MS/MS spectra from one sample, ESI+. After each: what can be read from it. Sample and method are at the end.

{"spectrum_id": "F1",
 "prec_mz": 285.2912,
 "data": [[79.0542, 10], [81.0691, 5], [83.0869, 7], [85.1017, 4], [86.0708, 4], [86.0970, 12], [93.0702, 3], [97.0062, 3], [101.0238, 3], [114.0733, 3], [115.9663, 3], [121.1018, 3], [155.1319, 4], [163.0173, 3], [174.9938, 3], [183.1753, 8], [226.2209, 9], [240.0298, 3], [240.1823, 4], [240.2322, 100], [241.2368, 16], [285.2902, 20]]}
Ion formula probably C17H37N2O+. Estimated probability 0.58. RT 180 s.
Possible structures for C17H36N2O [M+H]+ (probability): N-[3-(Dimethylamino)propyl]dodecanamide, CCCCCCCCCCCC(=O)NCCCN(C)C, p=0.21; N-[2-(dimethylamino)ethyl]tridecanamide, CCCCCCCCCCCCC(=O)NCCN(C)C, p=0.07; N-[3-(ethylamino)propyl]dodecanamide, CCCCCCCCCCCC(=O)NCCCNCC, p=0.04; not listed, p=0.68
Peak formulas, by exact mass: 79.0542 C6H7+; 81.0691 C6H9+; 83.0869 C6H11+; 86.0970 C5H12N+ (C12H25NO lost); 183.1753 C12H23O+ (C5H14N2 lost); 240.2322 C15H30NO+ (C2H7N lost); 285.2902 C17H37N2O+ precursor

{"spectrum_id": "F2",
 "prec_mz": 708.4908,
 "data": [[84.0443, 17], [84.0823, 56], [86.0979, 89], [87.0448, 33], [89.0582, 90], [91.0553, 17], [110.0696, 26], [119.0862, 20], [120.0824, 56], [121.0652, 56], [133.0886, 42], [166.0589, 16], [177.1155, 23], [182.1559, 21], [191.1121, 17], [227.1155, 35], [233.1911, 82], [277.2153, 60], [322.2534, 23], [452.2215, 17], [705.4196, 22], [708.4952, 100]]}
Ion formula probably C36H70NO12+. This spectrum alone may not be enough to confirm it. Estimated probability 0.65. RT 240 s.
Peak formulas, by exact mass: 87.0448 C4H7O2+; 89.0582 C4H9O2+; 91.0553 C7H7+; 119.0862 C9H11+; 121.0652 C8H9O+; 182.1559 C11H20NO+; 233.1911 C16H25O+; 277.2153 C18H29O2+; 322.2534 C23H32N+; 708.4952 C36H70NO12+ precursor

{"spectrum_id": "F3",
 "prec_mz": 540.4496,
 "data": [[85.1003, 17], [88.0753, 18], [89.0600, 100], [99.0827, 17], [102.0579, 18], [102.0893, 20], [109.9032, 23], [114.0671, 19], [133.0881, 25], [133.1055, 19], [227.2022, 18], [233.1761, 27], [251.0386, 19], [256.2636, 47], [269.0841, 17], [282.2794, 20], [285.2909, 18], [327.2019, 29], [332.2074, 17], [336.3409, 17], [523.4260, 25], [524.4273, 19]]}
Precursor loses NH3 to 523.4260. Small ions: 89.0600 C4H9O2+, 88.0753 C4H10NO+, 85.1003 C6H13+. Possible markers: 89.0600 (polyethylene glycol unit). RT 288 s.

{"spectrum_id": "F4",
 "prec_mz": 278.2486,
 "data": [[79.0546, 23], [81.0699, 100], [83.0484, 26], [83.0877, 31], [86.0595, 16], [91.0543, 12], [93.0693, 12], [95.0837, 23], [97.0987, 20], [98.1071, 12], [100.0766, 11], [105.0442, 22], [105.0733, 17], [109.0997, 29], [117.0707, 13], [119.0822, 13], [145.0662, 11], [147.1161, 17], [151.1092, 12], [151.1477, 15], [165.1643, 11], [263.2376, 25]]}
Small ions: 86.0595 C4H8NO+. RT 297 s.

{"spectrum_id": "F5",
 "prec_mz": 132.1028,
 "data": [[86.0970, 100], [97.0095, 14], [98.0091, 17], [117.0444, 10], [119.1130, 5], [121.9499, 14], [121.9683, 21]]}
Tentatively Leucine, CC(C)CC(N)C(=O)O or a related isomer (C6H13NO2, [M+H]+). Estimated probability 0.52. RT 437 s.
Possible structures for C6H13NO2 [M+H]+ (probability): Leucine, CC(C)CC(N)C(=O)O, p=0.52; Isoleucine, CCC(C)C(N)C(=O)O, p=0.05; not listed, p=0.43
Peak formulas, by exact mass: 86.0970 C5H12N+ (CH2O2 lost)

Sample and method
Acquired on: maXis
Study design: Mice were infected with Leishmania major in the footpad, and infected and uninfected footpad tissue was collected to profile host metabolite changes in cutaneous leishmaniasis. Tissue was extracted with aqueous and organic solvents and analysed by untargeted LC-MS/MS.
Run details: method: aqueous extract; run type: blank
Project: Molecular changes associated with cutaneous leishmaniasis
